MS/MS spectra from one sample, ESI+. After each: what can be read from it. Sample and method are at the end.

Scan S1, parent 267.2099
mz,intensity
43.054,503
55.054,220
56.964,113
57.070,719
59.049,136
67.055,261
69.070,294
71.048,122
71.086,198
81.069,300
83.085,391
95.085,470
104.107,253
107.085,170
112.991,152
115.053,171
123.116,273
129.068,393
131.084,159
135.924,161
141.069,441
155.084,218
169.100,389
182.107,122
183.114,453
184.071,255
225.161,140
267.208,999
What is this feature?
Fragments with one fitting formula: 169.100 C13H13+, 123.116 C9H15+, 107.085 C8H11+, 104.107 C5H14NO+, 95.085 C7H11+, 83.085 C6H11+, 71.086 C5H11+, 69.070 C5H9+, 59.049 C3H7O+, 57.070 C4H9+, 55.054 C4H7+, 43.054 C3H7+.

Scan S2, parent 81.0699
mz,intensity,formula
41.039,999,C3H5+ loss of C3H4
53.039,350,C4H5+ loss of C2H4
55.056,117,
62.964,360,
77.040,41,
79.054,218,
81.070,98,precursor
Identity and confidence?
Best ion formula, uncertain: C6H9+. May be an in-source fragment.

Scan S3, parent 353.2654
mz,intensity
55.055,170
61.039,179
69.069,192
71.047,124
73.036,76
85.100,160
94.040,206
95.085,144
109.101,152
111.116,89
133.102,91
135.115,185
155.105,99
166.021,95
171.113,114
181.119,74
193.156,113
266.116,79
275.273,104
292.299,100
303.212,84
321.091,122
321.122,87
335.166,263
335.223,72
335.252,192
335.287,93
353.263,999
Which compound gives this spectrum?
Fragments with one fitting formula: 109.101 C8H13+, 95.085 C7H11+, 94.040 C4H4N3+, 55.055 C4H7+.

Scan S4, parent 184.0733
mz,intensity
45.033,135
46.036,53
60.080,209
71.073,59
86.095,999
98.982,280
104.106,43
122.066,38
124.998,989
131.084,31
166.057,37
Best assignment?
Best ion formula, uncertain: C5H15NO4P+. The call may need more than this one scan.

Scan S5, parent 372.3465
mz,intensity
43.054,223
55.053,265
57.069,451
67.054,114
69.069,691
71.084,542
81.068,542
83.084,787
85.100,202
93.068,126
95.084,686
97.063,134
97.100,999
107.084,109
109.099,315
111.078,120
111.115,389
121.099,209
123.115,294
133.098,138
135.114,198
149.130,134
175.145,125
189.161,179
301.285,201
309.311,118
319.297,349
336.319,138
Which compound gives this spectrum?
Fragments with one fitting formula: 67.054 C5H7+, 43.054 C3H7+.

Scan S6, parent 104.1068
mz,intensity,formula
44.049,83,C2H6N+ loss of C3H8O
45.033,730,C2H5O+ loss of C3H9N
45.055,57,
58.064,69,
59.072,260,
60.080,999,C3H10N+ loss of C2H4O
62.980,134,
71.926,44,
74.933,48,
75.932,33,
77.036,51,
78.045,166,
79.052,114,
104.106,364,precursor
What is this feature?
Best ion formula, uncertain: C5H14NO+. The call may need more than this one scan.

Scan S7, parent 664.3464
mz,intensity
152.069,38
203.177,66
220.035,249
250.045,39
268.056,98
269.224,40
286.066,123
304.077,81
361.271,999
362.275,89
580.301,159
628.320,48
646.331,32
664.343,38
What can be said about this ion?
C31H55NO12P+; most likely C31H54NO12P as [M+H]+. No structure assigned.

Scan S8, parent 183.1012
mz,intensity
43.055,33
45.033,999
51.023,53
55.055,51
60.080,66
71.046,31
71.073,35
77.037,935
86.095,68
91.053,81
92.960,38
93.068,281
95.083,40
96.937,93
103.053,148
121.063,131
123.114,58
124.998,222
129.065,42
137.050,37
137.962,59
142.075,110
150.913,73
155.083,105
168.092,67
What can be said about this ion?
Best ion formula, uncertain: C10H15O3+.

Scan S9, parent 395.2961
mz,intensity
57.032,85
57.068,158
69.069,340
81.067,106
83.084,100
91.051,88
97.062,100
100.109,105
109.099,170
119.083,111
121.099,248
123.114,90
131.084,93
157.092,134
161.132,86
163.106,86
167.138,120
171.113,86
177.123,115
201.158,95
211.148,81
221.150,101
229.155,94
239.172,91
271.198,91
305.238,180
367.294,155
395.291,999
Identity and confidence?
Fragments with one fitting formula: 161.132 C12H17+.

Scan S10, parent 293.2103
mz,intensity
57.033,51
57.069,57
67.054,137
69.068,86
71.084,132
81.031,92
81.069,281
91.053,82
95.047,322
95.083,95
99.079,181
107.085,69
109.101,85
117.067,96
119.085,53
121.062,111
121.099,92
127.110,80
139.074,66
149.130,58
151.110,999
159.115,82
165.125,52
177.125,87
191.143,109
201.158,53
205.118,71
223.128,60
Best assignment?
Best ion formula, uncertain: C18H29O3+. The call may need more than this one scan. Much of the strong signal is not assigned to this ion.

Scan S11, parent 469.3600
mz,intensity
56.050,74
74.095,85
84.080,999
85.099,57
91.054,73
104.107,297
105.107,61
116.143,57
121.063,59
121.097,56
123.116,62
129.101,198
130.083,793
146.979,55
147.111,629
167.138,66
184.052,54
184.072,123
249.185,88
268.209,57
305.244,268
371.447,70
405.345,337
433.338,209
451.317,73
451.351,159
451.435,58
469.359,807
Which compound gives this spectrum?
Neutral losses: 2 H2O to 433.338. Fragments with one fitting formula: 121.097 C4H13N2O2+, 116.143 C7H18N+, 104.107 C5H14NO+, 91.054 C7H7+.

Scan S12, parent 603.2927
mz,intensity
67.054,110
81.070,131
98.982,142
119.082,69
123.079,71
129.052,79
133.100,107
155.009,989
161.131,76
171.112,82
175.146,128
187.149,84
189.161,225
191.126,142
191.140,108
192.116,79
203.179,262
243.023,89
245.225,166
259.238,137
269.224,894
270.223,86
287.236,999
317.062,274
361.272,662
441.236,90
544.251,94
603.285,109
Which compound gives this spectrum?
The ion is C29H48O11P+. Another ion of the same compound would help confirm this.

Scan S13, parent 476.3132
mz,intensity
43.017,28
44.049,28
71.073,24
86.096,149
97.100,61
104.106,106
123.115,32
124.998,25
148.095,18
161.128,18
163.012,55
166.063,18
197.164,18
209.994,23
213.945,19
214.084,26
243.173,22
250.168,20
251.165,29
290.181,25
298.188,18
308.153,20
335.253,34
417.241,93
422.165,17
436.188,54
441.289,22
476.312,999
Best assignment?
Best ion formula, uncertain: C24H47NO6P+.

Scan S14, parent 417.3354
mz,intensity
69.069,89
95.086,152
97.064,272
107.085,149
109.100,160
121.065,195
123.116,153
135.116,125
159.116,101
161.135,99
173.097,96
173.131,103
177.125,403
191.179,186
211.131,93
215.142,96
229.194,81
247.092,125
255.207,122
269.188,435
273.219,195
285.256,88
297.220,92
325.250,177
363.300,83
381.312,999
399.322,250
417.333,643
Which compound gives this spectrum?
Fragments with one fitting formula: 159.116 C12H15+, 123.116 C9H15+, 121.065 C8H9O+, 107.085 C8H11+, 97.064 C6H9O+, 95.086 C7H11+.

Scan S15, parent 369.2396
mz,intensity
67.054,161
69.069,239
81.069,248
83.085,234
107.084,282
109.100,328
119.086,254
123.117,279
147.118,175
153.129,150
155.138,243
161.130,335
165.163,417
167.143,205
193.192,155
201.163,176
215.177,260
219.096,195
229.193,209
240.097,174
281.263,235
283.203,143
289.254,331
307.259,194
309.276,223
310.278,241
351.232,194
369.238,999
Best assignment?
Best ion formula, uncertain: C22H34NaO3+.

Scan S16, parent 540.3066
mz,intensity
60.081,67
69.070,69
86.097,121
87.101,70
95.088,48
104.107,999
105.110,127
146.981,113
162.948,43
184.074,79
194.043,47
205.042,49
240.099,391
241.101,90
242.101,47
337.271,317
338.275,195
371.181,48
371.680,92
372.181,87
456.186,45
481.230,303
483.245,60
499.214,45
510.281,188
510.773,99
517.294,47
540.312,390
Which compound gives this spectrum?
Fragments with one fitting formula: 104.107 C5H14NO+, 69.070 C5H9+, 60.081 C3H10N+.

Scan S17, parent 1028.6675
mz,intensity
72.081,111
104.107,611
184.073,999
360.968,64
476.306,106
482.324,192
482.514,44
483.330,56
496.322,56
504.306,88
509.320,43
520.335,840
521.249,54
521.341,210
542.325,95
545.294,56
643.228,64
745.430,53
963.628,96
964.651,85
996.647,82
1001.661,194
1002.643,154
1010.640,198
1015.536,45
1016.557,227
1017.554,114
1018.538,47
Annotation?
Fragments with one fitting formula: 104.107 C5H14NO+, 72.081 C4H10N+.

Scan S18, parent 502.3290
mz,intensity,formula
72.082,25,C4H10N+
81.070,31,C6H9+
86.097,254,C5H12N+
95.085,30,C7H11+
104.106,57,C5H14NO+
120.965,12,
121.099,15,
123.118,10,
131.086,18,C10H11+
137.080,10,
137.095,15,C9H13O+
163.015,42,C5H8O4P+
164.008,25,
166.009,13,
166.061,12,
199.152,15,
242.107,10,
287.998,10,
330.279,17,C22H36NO+
338.271,12,
361.272,85,C23H37O3+
443.252,66,
445.217,12,
445.257,15,
459.237,67,
464.304,19,
485.286,11,
502.327,999,precursor
What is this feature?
Best ion formula, uncertain: C26H49NO6P+. Likely class: Glycerophospholipids.

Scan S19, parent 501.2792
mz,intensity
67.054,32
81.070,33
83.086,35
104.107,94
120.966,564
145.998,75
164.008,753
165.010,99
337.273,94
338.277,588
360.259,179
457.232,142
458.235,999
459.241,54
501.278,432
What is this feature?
Neutral losses: C2H8NO4P to 360.259. Fragments with one fitting formula: 104.107 C5H14NO+.

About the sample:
Sample origin: Homo sapiens
MS platform: 6545 Q-TOF LC/MS
Dataset: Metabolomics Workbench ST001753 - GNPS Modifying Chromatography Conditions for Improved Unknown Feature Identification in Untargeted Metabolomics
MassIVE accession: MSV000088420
